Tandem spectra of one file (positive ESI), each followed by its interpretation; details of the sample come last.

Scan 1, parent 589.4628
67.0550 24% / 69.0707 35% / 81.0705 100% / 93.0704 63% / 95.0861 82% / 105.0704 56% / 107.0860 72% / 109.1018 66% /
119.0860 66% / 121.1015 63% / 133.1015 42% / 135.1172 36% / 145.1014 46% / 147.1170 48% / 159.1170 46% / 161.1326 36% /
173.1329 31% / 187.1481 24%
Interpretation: Small ions: 173.1329 C13H17+, 161.1326 C12H17+, 159.1170 C12H15+, 147.1170 C11H15+, 145.1014 C11H13+, 119.0860 C9H11+, 109.1018 C8H13+, 107.0860 C8H11+, 105.0704 C8H9+, 95.0861 C7H11+, 93.0704 C7H9+, 81.0705 C6H9+. No confident formula. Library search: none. Observed at 7.3 min.

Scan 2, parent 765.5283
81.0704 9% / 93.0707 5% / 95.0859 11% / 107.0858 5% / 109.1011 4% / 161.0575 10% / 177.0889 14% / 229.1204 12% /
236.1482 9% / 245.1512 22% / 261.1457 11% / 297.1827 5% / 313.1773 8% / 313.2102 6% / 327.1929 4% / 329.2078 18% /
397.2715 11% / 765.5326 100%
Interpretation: Small ions: 109.1011 C8H13+, 107.0858 C8H11+, 95.0859 C7H11+, 81.0704 C6H9+. No confident formula. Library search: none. Observed at 7.3 min.

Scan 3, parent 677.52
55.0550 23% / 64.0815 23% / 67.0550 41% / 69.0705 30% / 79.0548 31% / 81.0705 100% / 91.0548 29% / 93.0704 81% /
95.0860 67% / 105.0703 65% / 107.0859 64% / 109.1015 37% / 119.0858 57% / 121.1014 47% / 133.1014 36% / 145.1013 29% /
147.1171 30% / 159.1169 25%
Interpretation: Small ions: 159.1169 C12H15+, 147.1171 C11H15+, 145.1013 C11H13+, 119.0858 C9H11+, 109.1015 C8H13+, 107.0859 C8H11+, 105.0703 C8H9+, 95.0860 C7H11+, 93.0704 C7H9+, 91.0548 C7H7+, 81.0705 C6H9+, 79.0548 C6H7+. No confident formula. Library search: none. Observed at 7.4 min.

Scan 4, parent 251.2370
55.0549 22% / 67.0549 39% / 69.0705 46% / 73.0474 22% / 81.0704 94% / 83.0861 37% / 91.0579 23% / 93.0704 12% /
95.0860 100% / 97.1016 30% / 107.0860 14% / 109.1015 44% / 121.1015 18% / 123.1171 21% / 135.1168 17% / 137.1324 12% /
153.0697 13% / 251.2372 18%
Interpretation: Small ions: 137.1324 C10H17+, 123.1171 C9H15+, 109.1015 C8H13+, 107.0860 C8H11+, 97.1016 C7H13+, 95.0860 C7H11+, 93.0704 C7H9+, 83.0861 C6H11+, 81.0704 C6H9+. No confident formula. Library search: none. Observed at 7.4 min.

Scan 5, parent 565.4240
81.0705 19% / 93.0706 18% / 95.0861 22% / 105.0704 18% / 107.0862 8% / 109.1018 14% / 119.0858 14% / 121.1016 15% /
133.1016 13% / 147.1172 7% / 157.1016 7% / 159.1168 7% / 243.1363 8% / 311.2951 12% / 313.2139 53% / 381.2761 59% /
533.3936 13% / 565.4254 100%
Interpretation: Small ions: 159.1168 C12H15+, 157.1016 C12H13+, 147.1172 C11H15+, 119.0858 C9H11+, 109.1018 C8H13+, 107.0862 C8H11+, 105.0704 C8H9+, 95.0861 C7H11+, 81.0705 C6H9+. No confident formula. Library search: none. Observed at 7.4 min.

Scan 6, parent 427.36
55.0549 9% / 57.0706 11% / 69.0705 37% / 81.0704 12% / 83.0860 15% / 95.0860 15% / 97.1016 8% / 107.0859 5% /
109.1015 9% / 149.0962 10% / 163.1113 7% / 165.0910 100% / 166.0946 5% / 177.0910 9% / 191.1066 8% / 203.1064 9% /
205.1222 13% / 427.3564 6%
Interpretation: Small ions: 149.0962 C10H13O+, 109.1015 C8H13+, 107.0859 C8H11+, 97.1016 C7H13+, 95.0860 C7H11+, 83.0860 C6H11+, 81.0704 C6H9+, 69.0705 C5H9+. No confident formula. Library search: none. Observed at 7.4 min.

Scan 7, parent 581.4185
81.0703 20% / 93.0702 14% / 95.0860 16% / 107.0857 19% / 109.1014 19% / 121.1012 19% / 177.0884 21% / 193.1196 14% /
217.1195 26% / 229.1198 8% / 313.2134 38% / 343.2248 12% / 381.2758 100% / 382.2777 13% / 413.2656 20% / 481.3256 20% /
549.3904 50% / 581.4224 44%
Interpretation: Small ions: 109.1014 C8H13+, 107.0857 C8H11+, 95.0860 C7H11+, 93.0702 C7H9+, 81.0703 C6H9+. No confident formula. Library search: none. Observed at 7.4 min.

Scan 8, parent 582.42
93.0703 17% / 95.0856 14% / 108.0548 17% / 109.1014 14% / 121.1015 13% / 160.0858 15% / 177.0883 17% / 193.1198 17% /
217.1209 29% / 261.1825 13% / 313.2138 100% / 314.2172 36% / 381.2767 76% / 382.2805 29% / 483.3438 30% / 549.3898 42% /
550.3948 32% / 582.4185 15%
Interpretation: Small ions: 109.1014 C8H13+, 95.0856 C7H11+, 93.0703 C7H9+. No confident formula. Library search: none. Observed at 7.5 min.

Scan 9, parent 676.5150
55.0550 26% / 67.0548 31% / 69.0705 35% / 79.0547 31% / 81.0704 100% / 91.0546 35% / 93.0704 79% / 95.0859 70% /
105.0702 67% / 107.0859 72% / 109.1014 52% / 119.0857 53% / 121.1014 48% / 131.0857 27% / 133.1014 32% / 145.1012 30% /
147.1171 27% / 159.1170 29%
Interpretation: Small ions: 159.1170 C12H15+, 147.1171 C11H15+, 145.1012 C11H13+, 131.0857 C10H11+, 119.0857 C9H11+, 109.1014 C8H13+, 107.0859 C8H11+, 105.0702 C8H9+, 95.0859 C7H11+, 93.0704 C7H9+, 91.0546 C7H7+, 81.0704 C6H9+, 79.0547 C6H7+, 69.0705 C5H9+, 67.0548 C5H7+. No confident formula. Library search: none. Observed at 7.5 min.

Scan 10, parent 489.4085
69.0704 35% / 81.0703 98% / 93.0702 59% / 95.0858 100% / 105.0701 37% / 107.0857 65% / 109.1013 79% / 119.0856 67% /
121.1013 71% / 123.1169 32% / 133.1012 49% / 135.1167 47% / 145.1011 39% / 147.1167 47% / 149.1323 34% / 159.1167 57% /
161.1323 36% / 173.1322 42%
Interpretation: Small ions: 161.1323 C12H17+, 159.1167 C12H15+, 149.1323 C11H17+, 147.1167 C11H15+, 145.1011 C11H13+, 123.1169 C9H15+, 119.0856 C9H11+, 109.1013 C8H13+, 107.0857 C8H11+, 105.0701 C8H9+, 95.0858 C7H11+, 93.0702 C7H9+, 81.0703 C6H9+, 69.0704 C5H9+. No confident formula. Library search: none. Observed at 7.5 min.

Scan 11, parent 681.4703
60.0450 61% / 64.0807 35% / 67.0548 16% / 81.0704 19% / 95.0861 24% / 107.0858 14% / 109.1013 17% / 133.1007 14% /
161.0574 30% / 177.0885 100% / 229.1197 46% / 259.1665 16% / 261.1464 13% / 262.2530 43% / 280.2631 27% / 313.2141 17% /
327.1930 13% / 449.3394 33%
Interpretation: Small ions: 109.1013 C8H13+, 107.0858 C8H11+, 95.0861 C7H11+, 81.0704 C6H9+, 67.0548 C5H7+. No confident formula. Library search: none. Observed at 7.5 min.

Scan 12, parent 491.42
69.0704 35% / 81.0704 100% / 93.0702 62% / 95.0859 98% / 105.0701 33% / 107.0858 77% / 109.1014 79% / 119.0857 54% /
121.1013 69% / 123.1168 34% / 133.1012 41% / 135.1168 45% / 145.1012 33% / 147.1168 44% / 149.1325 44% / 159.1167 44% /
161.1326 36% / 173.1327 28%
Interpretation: Small ions: 173.1327 C13H17+, 161.1326 C12H17+, 159.1167 C12H15+, 149.1325 C11H17+, 147.1168 C11H15+, 145.1012 C11H13+, 123.1168 C9H15+, 119.0857 C9H11+, 109.1014 C8H13+, 107.0858 C8H11+, 105.0701 C8H9+, 95.0859 C7H11+, 93.0702 C7H9+, 81.0704 C6H9+, 69.0704 C5H9+. No confident formula. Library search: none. Observed at 7.5 min.

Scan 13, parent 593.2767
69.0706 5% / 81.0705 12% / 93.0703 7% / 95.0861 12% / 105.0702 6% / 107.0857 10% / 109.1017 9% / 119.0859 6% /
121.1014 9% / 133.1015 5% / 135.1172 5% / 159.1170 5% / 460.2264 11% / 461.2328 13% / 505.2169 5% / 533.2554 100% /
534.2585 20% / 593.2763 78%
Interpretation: Small ions: 159.1170 C12H15+, 119.0859 C9H11+, 109.1017 C8H13+, 107.0857 C8H11+, 105.0702 C8H9+, 95.0861 C7H11+, 93.0703 C7H9+, 81.0705 C6H9+. No confident formula. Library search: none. Observed at 7.5 min.

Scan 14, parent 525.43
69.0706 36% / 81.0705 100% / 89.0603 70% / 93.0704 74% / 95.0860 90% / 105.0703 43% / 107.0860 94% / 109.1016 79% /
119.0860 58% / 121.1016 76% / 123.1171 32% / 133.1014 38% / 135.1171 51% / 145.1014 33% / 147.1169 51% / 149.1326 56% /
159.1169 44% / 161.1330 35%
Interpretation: Small ions: 161.1330 C12H17+, 159.1169 C12H15+, 149.1326 C11H17+, 147.1169 C11H15+, 145.1014 C11H13+, 123.1171 C9H15+, 119.0860 C9H11+, 109.1016 C8H13+, 107.0860 C8H11+, 105.0703 C8H9+, 95.0860 C7H11+, 93.0704 C7H9+, 89.0603 C4H9O2+, 81.0705 C6H9+. No confident formula. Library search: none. Observed at 7.6 min.

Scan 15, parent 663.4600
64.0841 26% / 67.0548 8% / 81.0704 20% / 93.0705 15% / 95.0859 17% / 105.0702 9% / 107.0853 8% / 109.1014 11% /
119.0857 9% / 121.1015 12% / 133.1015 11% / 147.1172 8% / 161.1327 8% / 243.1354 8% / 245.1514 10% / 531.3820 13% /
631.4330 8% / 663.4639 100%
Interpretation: Small ions: 161.1327 C12H17+, 147.1172 C11H15+, 119.0857 C9H11+, 109.1014 C8H13+, 107.0853 C8H11+, 105.0702 C8H9+, 95.0859 C7H11+, 93.0705 C7H9+, 81.0704 C6H9+, 67.0548 C5H7+. No confident formula. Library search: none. Observed at 7.6 min.

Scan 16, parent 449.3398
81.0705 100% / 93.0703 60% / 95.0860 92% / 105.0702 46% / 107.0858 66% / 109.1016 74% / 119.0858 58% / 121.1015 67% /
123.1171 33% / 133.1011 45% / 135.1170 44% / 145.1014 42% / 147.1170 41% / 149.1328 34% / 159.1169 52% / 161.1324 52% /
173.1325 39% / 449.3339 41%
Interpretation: Small ions: 173.1325 C13H17+, 161.1324 C12H17+, 159.1169 C12H15+, 149.1328 C11H17+, 147.1170 C11H15+, 145.1014 C11H13+, 123.1171 C9H15+, 119.0858 C9H11+, 109.1016 C8H13+, 107.0858 C8H11+, 105.0702 C8H9+, 95.0860 C7H11+, 93.0703 C7H9+, 81.0705 C6H9+. No confident formula. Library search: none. Observed at 7.6 min.

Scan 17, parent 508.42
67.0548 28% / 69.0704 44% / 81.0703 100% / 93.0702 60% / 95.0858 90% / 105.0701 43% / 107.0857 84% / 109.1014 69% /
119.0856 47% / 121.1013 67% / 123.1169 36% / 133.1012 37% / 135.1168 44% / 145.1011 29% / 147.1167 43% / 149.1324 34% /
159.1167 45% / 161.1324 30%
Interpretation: Small ions: 161.1324 C12H17+, 159.1167 C12H15+, 149.1324 C11H17+, 147.1167 C11H15+, 145.1011 C11H13+, 123.1169 C9H15+, 119.0856 C9H11+, 109.1014 C8H13+, 107.0857 C8H11+, 105.0701 C8H9+, 95.0858 C7H11+, 93.0702 C7H9+, 81.0703 C6H9+, 69.0704 C5H9+, 67.0548 C5H7+. No confident formula. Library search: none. Observed at 7.7 min.

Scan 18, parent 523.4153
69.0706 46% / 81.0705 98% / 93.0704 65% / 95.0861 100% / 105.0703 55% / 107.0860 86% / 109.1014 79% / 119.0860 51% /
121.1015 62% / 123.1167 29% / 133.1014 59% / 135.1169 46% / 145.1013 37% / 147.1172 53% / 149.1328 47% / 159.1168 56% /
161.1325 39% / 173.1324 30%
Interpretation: Small ions: 173.1324 C13H17+, 161.1325 C12H17+, 159.1168 C12H15+, 149.1328 C11H17+, 147.1172 C11H15+, 145.1013 C11H13+, 123.1167 C9H15+, 119.0860 C9H11+, 109.1014 C8H13+, 107.0860 C8H11+, 105.0703 C8H9+, 95.0861 C7H11+, 93.0704 C7H9+, 81.0705 C6H9+. No confident formula. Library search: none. Observed at 7.7 min.

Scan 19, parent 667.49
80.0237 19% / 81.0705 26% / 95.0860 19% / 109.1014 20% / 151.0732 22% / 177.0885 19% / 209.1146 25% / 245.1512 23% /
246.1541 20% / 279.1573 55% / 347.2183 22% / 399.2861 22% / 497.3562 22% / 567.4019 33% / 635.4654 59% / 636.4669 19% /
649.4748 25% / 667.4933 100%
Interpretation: Small ions: 109.1014 C8H13+, 95.0860 C7H11+, 81.0705 C6H9+. No confident formula. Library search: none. Observed at 7.7 min.

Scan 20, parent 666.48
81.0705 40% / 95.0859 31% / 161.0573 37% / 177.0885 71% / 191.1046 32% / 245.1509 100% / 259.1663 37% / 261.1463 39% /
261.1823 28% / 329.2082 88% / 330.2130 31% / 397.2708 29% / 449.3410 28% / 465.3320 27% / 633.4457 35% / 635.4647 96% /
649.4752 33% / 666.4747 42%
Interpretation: Small ions: 95.0859 C7H11+, 81.0705 C6H9+. No confident formula. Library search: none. Observed at 7.7 min.

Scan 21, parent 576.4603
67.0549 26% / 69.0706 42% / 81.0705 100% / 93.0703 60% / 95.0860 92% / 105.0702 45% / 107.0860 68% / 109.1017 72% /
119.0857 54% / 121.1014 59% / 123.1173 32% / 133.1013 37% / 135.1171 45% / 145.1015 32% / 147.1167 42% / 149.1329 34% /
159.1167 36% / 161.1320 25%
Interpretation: Small ions: 159.1167 C12H15+, 149.1329 C11H17+, 147.1167 C11H15+, 145.1015 C11H13+, 123.1173 C9H15+, 119.0857 C9H11+, 109.1017 C8H13+, 107.0860 C8H11+, 105.0702 C8H9+, 95.0860 C7H11+, 93.0703 C7H9+, 81.0705 C6H9+. No confident formula. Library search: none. Observed at 7.7 min.

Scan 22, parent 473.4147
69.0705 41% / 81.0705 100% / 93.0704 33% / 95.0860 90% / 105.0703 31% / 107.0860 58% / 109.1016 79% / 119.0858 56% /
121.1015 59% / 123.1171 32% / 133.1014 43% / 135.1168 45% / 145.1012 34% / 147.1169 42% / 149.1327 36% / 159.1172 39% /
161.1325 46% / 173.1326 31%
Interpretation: Small ions: 173.1326 C13H17+, 161.1325 C12H17+, 159.1172 C12H15+, 149.1327 C11H17+, 147.1169 C11H15+, 145.1012 C11H13+, 123.1171 C9H15+, 119.0858 C9H11+, 109.1016 C8H13+, 107.0860 C8H11+, 105.0703 C8H9+, 95.0860 C7H11+, 93.0704 C7H9+, 81.0705 C6H9+. No confident formula. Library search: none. Observed at 7.7 min.

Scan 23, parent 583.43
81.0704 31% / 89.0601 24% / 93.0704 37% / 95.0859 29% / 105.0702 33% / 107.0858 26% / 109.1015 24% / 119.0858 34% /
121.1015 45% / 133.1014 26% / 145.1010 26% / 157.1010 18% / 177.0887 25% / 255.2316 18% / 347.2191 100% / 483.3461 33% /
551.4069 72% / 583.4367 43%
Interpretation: Small ions: 157.1010 C12H13+, 145.1010 C11H13+, 119.0858 C9H11+, 109.1015 C8H13+, 107.0858 C8H11+, 105.0702 C8H9+, 95.0859 C7H11+, 93.0704 C7H9+, 89.0601 C4H9O2+, 81.0704 C6H9+. No confident formula. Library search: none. Observed at 7.7 min.

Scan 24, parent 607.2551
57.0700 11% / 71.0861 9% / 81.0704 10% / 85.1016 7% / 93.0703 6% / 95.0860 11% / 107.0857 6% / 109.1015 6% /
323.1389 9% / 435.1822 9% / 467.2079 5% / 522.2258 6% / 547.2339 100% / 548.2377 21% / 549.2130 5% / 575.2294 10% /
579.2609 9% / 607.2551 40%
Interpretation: Small ions: 109.1015 C8H13+, 107.0857 C8H11+, 95.0860 C7H11+, 93.0703 C7H9+, 85.1016 C6H13+, 81.0704 C6H9+, 71.0861 C5H11+, 57.0700 C4H9+. No confident formula. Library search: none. Observed at 7.8 min.

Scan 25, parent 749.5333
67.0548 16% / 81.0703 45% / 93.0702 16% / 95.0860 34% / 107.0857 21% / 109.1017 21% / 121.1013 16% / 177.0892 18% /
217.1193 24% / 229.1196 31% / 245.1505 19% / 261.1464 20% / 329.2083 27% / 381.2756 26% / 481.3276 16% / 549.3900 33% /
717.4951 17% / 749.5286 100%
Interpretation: Small ions: 109.1017 C8H13+, 107.0857 C8H11+, 95.0860 C7H11+, 93.0702 C7H9+, 81.0703 C6H9+, 67.0548 C5H7+. No confident formula. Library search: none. Observed at 7.8 min.

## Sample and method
Source: Euphorbiaceae
Mass spectrometer: Q-Exactive Plus
Preparation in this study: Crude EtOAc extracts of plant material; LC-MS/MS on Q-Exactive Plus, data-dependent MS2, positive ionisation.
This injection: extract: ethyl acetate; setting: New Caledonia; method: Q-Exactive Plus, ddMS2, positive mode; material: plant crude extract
Project: New Caledonian Euphorbiaceae part2
Accession: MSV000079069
